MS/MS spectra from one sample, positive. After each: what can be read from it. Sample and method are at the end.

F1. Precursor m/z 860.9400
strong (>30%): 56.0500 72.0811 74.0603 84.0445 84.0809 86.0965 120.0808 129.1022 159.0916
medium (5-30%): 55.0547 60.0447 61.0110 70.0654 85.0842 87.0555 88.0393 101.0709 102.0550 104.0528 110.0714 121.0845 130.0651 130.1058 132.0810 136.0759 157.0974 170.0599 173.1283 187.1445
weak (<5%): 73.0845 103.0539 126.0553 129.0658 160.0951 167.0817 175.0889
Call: Low-mass fragments fit 173.1283 C8H17N2O2+, 159.0916 C10H11N2+, 157.0974 C7H13N2O2+, 136.0759 C8H10NO+, 132.0810 C9H10N+, 130.0651 C9H8N+, 129.1022 C6H13N2O+, 120.0808 C8H10N+, 110.0714 C5H8N3+, 102.0550 C4H8NO2+, 101.0709 C4H9N2O+, 88.0393 C3H6NO2+, 87.0555 C3H7N2O+, 86.0965 C5H12N+, 84.0809 C5H10N+, 84.0445 C4H6NO+, 74.0603 C3H8NO+, 72.0811 C4H10N+, 70.0654 C4H8N+, 60.0447 C2H6NO+, 56.0500 C3H6N+, 55.0547 C4H7+. Commonly read as 159.0916 (tryptophan immonium), 136.0759 (tyrosine immonium), 130.0651 (indole methylene), though other structures fit. Formula: undetermined. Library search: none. RT 236 s.

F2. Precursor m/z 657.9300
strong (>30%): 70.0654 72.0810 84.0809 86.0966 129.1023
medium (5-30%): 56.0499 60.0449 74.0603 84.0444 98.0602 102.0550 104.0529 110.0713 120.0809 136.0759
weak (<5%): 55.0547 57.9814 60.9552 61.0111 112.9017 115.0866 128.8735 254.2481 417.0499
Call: Low-mass fragments fit 136.0759 C8H10NO+, 129.1023 C6H13N2O+, 120.0809 C8H10N+, 110.0713 C5H8N3+, 102.0550 C4H8NO2+, 98.0602 C5H8NO+, 86.0966 C5H12N+, 84.0809 C5H10N+, 84.0444 C4H6NO+, 74.0603 C3H8NO+, 72.0810 C4H10N+, 70.0654 C4H8N+, 60.0449 C2H6NO+, 56.0499 C3H6N+. Commonly read as 120.0809 (phenylalanine immonium), 110.0713 (histidine immonium), 86.0966 (leucine or isoleucine immonium), though other structures fit. Formula: undetermined. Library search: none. RT 230 s.

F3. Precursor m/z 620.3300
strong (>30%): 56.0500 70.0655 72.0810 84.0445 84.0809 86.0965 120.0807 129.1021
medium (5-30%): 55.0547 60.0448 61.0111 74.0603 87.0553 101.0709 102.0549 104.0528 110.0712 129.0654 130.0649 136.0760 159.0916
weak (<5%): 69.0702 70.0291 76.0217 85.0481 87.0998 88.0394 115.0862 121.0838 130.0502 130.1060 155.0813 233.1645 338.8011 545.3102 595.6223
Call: Ion formula probably C35H46N3O7+. This scan alone may not settle the call. RT 237 s.
Peak assignments: 55.0547 C4H7+; 56.0500 C3H6N+; 60.0448 C2H6NO+; 70.0655 C4H8N+; 72.0810 C4H10N+; 74.0603 C3H8NO+; 84.0445 C4H6NO+; 84.0809 C5H10N+; 86.0965 C5H12N+; 87.0553 C3H7N2O+; 88.0394 C3H6NO2+; 101.0709 C4H9N2O+; 102.0549 C4H8NO2+; 110.0712 C5H8N3+; 120.0807 C8H10N+; 129.0654 C5H9N2O2+; 129.1021 C6H13N2O+; 130.0502 C5H8NO3+; 130.0649 C9H8N+; 136.0760 C8H10NO+; 159.0916 C10H11N2+; 233.1645 C14H21N2O+

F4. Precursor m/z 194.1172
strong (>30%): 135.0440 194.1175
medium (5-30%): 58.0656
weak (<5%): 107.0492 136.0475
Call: [M]+ of C11H16NO2; best candidate, uncertain: (4-carboxyphenyl)methyl-trimethylazanium, C[N+](C)(C)Cc1ccc(C(=O)O)cc1. RT 226 s.
Peak assignments: 58.0656 C3H8N+; 107.0492 C7H7O+ (C4H9NO lost); 135.0440 C8H7O2+ (C3H9N lost); 194.1175 C11H16NO2+ precursor
Ranked candidates for C11H16NO2 [M]+: (4-carboxyphenyl)methyl-trimethylazanium, C[N+](C)(C)Cc1ccc(C(=O)O)cc1, p=0.58; (3-carboxyphenyl)methyl-trimethylazanium, C[N+](C)(C)Cc1cccc(C(=O)O)c1, p=0.06; other, p=0.36

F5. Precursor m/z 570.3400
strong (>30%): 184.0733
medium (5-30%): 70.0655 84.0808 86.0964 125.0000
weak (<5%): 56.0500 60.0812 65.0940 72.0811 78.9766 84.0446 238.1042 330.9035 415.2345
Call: A weak lead: LPC 18:1;O3, C26H52NO10P, [M+H]+. This ion alone may not settle the call. RT 218 s.
Peak assignments: 70.0655 C4H8N+; 84.0808 C5H10N+; 86.0964 C5H12N+; 125.0000 C2H6O4P+; 184.0733 C5H15NO4P+

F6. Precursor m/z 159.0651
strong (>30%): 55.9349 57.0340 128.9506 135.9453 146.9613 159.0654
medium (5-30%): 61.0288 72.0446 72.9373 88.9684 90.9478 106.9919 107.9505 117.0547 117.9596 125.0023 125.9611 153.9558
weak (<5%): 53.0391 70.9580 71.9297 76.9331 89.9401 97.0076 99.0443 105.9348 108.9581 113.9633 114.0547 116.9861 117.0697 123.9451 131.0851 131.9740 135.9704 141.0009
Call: Ion formula probably C7H11O4+. Much of the strong signal is not assigned to this ion. RT 218 s.

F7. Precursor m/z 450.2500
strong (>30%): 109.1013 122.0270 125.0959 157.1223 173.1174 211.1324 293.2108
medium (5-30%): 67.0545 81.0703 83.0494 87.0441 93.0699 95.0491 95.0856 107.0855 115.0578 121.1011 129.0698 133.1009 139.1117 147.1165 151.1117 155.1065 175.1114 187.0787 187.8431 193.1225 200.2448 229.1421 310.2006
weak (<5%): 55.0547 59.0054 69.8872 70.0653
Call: Likely formula C21H39NO7S ([M+H]+, ion C21H40NO7S+). RT 231 s.
Peak assignments: 55.0547 C4H7+; 67.0545 C5H7+; 70.0653 C4H8N+; 81.0703 C6H9+; 83.0494 C5H7O+; 87.0441 C4H7O2+; 93.0699 C7H9+; 95.0491 C6H7O+; 95.0856 C7H11+; 107.0855 C8H11+; 109.1013 C8H13+; 115.0578 C6H11S+; 121.1011 C9H13+; 122.0270 C3H8NO2S+; 125.0959 C8H13O+; 129.0698 C10H9+; 133.1009 C10H13+; 139.1117 C9H15O+; 147.1165 C11H15+; 151.1117 C10H15O+; 155.1065 C9H15O2+; 157.1223 C9H17O2+; 173.1174 C9H17O3+; 175.1114 C12H15O+; 187.0787 C9H15O2S+; 193.1225 C12H17O2+; 211.1324 C12H19O3+; 293.2108 C18H29O3+; 310.2006 C17H28NO4+

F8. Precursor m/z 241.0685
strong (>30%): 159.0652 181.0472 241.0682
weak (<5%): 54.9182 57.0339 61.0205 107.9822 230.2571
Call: Likely triacetin, CC(=O)OCC(COC(C)=O)OC(C)=O (C9H14O6, [M+Na]+). RT 166 s.
Peak assignments: 159.0652 C7H11O4+ (C2H3NaO2 lost); 181.0472 C7H10NaO4+ (C2H4O2 lost); 241.0682 C9H14NaO6+ precursor
Ranked candidates for C9H14O6 [M+Na]+: triacetin, CC(=O)OCC(COC(C)=O)OC(C)=O, p=0.78; other, p=0.22

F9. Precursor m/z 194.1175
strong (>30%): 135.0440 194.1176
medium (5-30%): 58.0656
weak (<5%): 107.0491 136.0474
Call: [M]+ of C11H16NO2; best candidate, uncertain: (4-carboxyphenyl)methyl-trimethylazanium, C[N+](C)(C)Cc1ccc(C(=O)O)cc1. RT 195 s.
Peak assignments: 58.0656 C3H8N+; 107.0491 C7H7O+ (C4H9NO lost); 135.0440 C8H7O2+ (C3H9N lost); 194.1176 C11H16NO2+ precursor
Ranked candidates for C11H16NO2 [M]+: (4-carboxyphenyl)methyl-trimethylazanium, C[N+](C)(C)Cc1ccc(C(=O)O)cc1, p=0.58; (3-carboxyphenyl)methyl-trimethylazanium, C[N+](C)(C)Cc1cccc(C(=O)O)c1, p=0.06; other, p=0.36

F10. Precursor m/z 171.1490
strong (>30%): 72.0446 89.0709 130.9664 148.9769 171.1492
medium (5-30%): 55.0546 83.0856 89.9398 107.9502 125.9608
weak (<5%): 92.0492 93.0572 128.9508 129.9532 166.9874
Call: Tentatively 3-Cyclohexyl-1,1-dimethylurea, CN(C)C(=O)NC1CCCCC1 or a related isomer (C9H18N2O, [M+H]+). RT 219 s.
Peak assignments: 55.0546 C4H7+; 72.0446 C3H6NO+ (C6H13N lost); 83.0856 C6H11+ (C3H8N2O lost); 89.0709 C3H9N2O+ (C6H10 lost); 171.1492 C9H19N2O+ precursor
Ranked candidates for C9H18N2O [M+H]+: 3-Cyclohexyl-1,1-dimethylurea, CN(C)C(=O)NC1CCCCC1, p=0.35; other, p=0.65

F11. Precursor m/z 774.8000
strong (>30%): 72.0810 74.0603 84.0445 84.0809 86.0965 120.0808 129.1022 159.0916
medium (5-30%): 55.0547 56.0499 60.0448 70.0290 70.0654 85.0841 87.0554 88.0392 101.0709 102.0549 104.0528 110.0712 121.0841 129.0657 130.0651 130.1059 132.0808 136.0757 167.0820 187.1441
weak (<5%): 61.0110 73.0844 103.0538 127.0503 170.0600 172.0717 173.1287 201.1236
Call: Low-mass fragments fit 167.0820 C8H11N2O2+, 159.0916 C10H11N2+, 136.0757 C8H10NO+, 132.0808 C9H10N+, 130.0651 C9H8N+, 129.1022 C6H13N2O+, 129.0657 C5H9N2O2+, 120.0808 C8H10N+, 110.0712 C5H8N3+, 102.0549 C4H8NO2+, 101.0709 C4H9N2O+, 88.0392 C3H6NO2+, 87.0554 C3H7N2O+, 86.0965 C5H12N+, 84.0809 C5H10N+, 84.0445 C4H6NO+, 74.0603 C3H8NO+, 72.0810 C4H10N+, 70.0654 C4H8N+, 70.0290 C3H4NO+, 60.0448 C2H6NO+, 56.0499 C3H6N+, 55.0547 C4H7+. Commonly read as 159.0916 (tryptophan immonium), 136.0757 (tyrosine immonium), 130.0651 (indole methylene), though other structures fit. Formula: undetermined. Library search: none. RT 240 s.

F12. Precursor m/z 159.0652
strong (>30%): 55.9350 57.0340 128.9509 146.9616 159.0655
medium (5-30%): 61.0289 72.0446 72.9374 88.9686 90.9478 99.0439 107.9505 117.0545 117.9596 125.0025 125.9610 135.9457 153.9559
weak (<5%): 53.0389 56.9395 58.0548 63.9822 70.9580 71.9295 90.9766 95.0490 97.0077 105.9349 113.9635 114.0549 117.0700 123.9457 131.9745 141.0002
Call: Ion formula probably C7H11O4+. RT 186 s.

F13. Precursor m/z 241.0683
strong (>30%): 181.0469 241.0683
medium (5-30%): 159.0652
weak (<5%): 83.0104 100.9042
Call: [M+Na]+ of C9H14O6; best candidate, uncertain: triacetin, CC(=O)OCC(COC(C)=O)OC(C)=O. Class: Glycerolipids. RT 196 s.
Peak assignments: 159.0652 C7H11O4+ (C2H3NaO2 lost); 181.0469 C7H10NaO4+ (C2H4O2 lost); 241.0683 C9H14NaO6+ precursor
Ranked candidates for C9H14O6 [M+Na]+: triacetin, CC(=O)OCC(COC(C)=O)OC(C)=O, p=0.69; other, p=0.31

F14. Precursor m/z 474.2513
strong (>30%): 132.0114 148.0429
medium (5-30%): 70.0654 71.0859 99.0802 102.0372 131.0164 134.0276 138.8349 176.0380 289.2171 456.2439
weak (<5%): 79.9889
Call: Likely formula C23H39NO7S ([M+H]+, ion C23H40NO7S+). This scan alone may not settle the call. RT 226 s.
Peak assignments: 70.0654 C4H8N+; 71.0859 C5H11+; 99.0802 C6H11O+; 102.0372 C4H8NS+; 131.0164 C5H7O2S+; 132.0114 C4H6NO2S+; 134.0276 C4H8NO2S+; 148.0429 C5H10NO2S+; 176.0380 C6H10NO3S+; 289.2171 C19H29O2+

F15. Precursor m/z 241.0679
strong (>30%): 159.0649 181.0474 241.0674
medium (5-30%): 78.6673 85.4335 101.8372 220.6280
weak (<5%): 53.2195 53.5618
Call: [M+Na]+ of C9H14O6; best candidate, uncertain: triacetin, CC(=O)OCC(COC(C)=O)OC(C)=O. RT 226 s.
Peak assignments: 159.0649 C7H11O4+ (C2H3NaO2 lost); 181.0474 C7H10NaO4+ (C2H4O2 lost); 241.0674 C9H14NaO6+ precursor
Ranked candidates for C9H14O6 [M+Na]+: triacetin, CC(=O)OCC(COC(C)=O)OC(C)=O, p=0.69; other, p=0.31

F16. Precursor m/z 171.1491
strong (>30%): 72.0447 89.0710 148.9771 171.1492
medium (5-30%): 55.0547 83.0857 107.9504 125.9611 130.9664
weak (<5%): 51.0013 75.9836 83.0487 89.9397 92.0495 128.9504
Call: Likely formula C9H18N2O ([M+H]+, ion C9H19N2O+). RT 188 s.
Peak assignments: 55.0547 C4H7+; 72.0447 C3H6NO+ (C6H13N lost); 83.0857 C6H11+ (C3H8N2O lost); 89.0710 C3H9N2O+ (C6H10 lost); 171.1492 C9H19N2O+ precursor
Ranked candidates for C9H18N2O [M+H]+: 3-Cyclohexyl-1,1-dimethylurea, CN(C)C(=O)NC1CCCCC1, p=0.28; other, p=0.72

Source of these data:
Source: Mus musculus
Mass spectrometer: Q Exactive
Preparation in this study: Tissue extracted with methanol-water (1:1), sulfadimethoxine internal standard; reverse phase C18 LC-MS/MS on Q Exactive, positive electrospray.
Material: duodenum
Extract: methanol-water (1:1)
Method: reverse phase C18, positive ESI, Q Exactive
Title: ABX 3D Mouse Plates 1-16
Tags: 3DMouse
Repository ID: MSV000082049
